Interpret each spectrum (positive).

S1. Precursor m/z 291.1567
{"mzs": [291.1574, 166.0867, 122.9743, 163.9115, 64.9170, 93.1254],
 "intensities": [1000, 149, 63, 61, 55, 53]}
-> Best ion formula, uncertain: C15H24NaO4+. A better scan would help confirm this. RT 189 s.

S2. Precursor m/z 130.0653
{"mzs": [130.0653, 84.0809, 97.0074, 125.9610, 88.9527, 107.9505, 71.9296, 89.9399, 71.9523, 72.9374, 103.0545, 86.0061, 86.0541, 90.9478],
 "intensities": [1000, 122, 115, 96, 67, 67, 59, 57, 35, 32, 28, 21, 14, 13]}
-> Best ion formula, uncertain: C9H8N+. This ion alone may not settle the call. RT 191 s.

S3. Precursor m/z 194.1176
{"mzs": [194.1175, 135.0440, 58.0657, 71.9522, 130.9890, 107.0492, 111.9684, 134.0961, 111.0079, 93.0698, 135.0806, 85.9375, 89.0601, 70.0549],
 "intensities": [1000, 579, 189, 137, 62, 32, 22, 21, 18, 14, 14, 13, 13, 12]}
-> Ion C11H16NO2+, likely [M]+ of C11H16NO2; structure open. Estimated probability 0.79. RT 199 s.
Chance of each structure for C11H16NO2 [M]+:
  0.48 (4-carboxyphenyl)methyl-trimethylazanium, C[N+](C)(C)Cc1ccc(C(=O)O)cc1
  0.03 (3-carboxyphenyl)methyl-trimethylazanium, C[N+](C)(C)Cc1cccc(C(=O)O)c1
  0.49 something else
Annotated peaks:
  m/z 58.0657 C3H8N+
  m/z 107.0492 C7H7O+ (C4H9NO lost)
  m/z 135.0440 C8H7O2+ (C3H9N lost)
  m/z 194.1175 C11H16NO2+ precursor

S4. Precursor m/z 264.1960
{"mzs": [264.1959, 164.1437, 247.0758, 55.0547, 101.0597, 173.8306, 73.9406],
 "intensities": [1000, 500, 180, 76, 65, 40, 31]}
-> Best ion formula, uncertain: C16H26NO2+. Estimated probability 0.73. RT 191 s.
Annotated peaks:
  m/z 55.0547 C4H7+
  m/z 101.0597 C5H9O2+
  m/z 164.1437 C11H18N+
  m/z 264.1959 C16H26NO2+ precursor

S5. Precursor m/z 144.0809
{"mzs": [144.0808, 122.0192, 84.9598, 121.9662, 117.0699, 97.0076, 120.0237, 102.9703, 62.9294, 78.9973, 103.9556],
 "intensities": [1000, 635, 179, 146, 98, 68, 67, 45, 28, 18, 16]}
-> Best ion formula, uncertain: C10H10N+. Possibly formed in the source. RT 195 s.

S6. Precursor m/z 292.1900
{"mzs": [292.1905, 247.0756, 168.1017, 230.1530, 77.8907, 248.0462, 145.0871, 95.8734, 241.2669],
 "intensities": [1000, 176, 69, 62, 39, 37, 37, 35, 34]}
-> Best ion formula, uncertain: C17H26NO3+. A better scan would help confirm this. RT 193 s.

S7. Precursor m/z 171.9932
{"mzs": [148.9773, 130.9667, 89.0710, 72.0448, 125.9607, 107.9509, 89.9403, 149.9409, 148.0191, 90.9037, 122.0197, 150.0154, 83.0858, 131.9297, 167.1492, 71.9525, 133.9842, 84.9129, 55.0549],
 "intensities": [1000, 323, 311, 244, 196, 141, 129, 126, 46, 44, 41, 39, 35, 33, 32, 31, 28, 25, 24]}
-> Reads as inorganic or metal-containing ion. Estimated probability 0.80. RT 188 s.

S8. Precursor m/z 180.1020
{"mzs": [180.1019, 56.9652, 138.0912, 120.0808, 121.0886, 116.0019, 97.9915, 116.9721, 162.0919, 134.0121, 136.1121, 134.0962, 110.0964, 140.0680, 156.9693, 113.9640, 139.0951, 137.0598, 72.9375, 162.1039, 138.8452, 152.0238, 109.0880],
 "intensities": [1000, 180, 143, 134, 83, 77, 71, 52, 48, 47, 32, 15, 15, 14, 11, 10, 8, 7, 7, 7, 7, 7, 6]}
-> Composition C10H14NO2+; not identified further. Estimated probability 0.99. RT 200 s.
Annotated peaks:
  m/z 110.0964 C7H12N+ (C3H2O2 lost)
  m/z 120.0808 C8H10N+ (C2H4O2 lost)
  m/z 121.0886 C8H11N+•
  m/z 134.0962 C9H12N+ (CH2O2 lost)
  m/z 136.1121 C9H14N+ (CO2 lost)
  m/z 137.0598 C8H9O2+ (C2H5N lost)
  m/z 138.0912 C8H12NO+ (C2H2O lost)
  m/z 162.0919 C10H12NO+ (H2O lost)
  m/z 180.1019 C10H14NO2+ precursor

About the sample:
Organism: Rattus
Instrument: Q Exactive
Preparation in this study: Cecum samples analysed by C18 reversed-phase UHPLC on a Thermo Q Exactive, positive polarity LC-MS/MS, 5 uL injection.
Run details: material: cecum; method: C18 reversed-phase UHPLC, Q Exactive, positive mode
Study: SEED - Rat Cecum
